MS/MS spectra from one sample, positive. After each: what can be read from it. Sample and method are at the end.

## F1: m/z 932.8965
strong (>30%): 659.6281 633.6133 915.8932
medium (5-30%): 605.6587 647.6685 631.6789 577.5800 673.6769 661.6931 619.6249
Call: Tentative composition C60H118NO5+. tR 4433 s.

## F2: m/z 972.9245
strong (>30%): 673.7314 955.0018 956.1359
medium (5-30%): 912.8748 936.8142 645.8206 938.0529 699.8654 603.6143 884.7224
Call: Tentative composition C63H122NO5+. A better scan would help confirm this. tR 4444 s.

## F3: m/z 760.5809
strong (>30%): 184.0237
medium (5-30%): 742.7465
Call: Likely the lipid PC 34:1 (C42H82NO8P, [M+H]+). tR 4431 s.
Peak assignments: 184.0237 C7H6NO5+

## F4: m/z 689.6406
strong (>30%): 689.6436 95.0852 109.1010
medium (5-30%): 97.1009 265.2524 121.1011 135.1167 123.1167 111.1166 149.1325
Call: Tentative composition C45H85O4+. tR 4427 s.
Peak assignments: 689.6436 C45H85O4+ (precursor); 265.2524 C18H33O+; 149.1325 C11H17+; 135.1167 C10H15+; 123.1167 C9H15+; 121.1011 C9H13+; 111.1166 C8H15+; 109.1010 C8H13+; 97.1009 C7H13+; 95.0852 C7H11+

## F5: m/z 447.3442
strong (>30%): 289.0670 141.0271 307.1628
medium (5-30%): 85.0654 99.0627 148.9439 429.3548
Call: Tentative composition C28H47O4+. A better scan would help confirm this. Some main peaks are unassigned, so the spectrum may be mixed. tR 4452 s.

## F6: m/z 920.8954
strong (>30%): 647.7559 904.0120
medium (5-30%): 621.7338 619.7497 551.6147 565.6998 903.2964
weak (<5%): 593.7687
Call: Tentative composition C59H118NO5+. A better scan would help confirm this. tR 4446 s.

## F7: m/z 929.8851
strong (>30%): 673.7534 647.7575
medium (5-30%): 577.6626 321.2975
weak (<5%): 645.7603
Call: Tentative composition C61H117O5+. A better scan would help confirm this. tR 4448 s.

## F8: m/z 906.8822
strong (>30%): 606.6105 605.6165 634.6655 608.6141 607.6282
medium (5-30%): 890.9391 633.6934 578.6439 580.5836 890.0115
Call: Tentative composition C58H116NO5+. A better scan would help confirm this. tR 4438 s.

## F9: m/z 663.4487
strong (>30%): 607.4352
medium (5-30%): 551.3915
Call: Ion formula C42H64O4P+; adduct and structure open. A better scan would help confirm this. Some main peaks are unassigned, so the spectrum may be mixed. tR 4430 s.

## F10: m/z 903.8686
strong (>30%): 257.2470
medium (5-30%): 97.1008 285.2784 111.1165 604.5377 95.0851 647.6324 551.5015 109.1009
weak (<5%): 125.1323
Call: Tentative composition C59H115O5+. tR 4452 s.
Peak assignments: 647.6324 C43H83O3+; 551.5015 C35H67O4+; 285.2784 C18H37O2+; 257.2470 C16H33O2+; 125.1323 C9H17+; 111.1165 C8H15+; 109.1009 C8H13+; 97.1008 C7H13+; 95.0851 C7H11+

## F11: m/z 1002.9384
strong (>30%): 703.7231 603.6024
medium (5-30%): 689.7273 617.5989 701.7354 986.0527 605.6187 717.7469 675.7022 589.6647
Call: Tentative composition C64H124NO6+. tR 4443 s.

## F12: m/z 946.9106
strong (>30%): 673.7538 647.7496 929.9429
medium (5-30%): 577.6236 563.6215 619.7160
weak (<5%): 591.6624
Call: Tentative composition C61H120NO5+. A better scan would help confirm this. tR 4440 s.

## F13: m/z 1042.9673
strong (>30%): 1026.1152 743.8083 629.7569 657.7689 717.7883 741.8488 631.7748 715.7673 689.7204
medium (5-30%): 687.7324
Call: Tentative composition C67H128NO6+. tR 4464 s.

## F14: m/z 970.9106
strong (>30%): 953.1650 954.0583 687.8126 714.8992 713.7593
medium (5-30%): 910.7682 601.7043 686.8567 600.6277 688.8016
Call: Tentative composition C63H120NO5+. A better scan would help confirm this. tR 4429 s.

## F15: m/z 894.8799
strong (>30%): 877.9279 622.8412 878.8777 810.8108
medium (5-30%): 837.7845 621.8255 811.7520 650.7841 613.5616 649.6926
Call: Tentative composition C57H116NO5+. A better scan would help confirm this. tR 4459 s.

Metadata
Organism or sample type: Homo sapiens
Mass spectrometer: LTQ Orbitrap Velos
Preparation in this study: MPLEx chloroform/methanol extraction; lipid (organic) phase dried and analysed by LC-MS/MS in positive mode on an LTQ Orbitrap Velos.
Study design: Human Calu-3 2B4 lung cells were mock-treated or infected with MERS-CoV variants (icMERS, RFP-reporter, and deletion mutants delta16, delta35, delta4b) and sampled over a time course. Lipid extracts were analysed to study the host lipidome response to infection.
Treatment: mock infection
Material: Calu-3 2B4 cells
Time: 3 hours
Method: lipidomics, positive mode
Data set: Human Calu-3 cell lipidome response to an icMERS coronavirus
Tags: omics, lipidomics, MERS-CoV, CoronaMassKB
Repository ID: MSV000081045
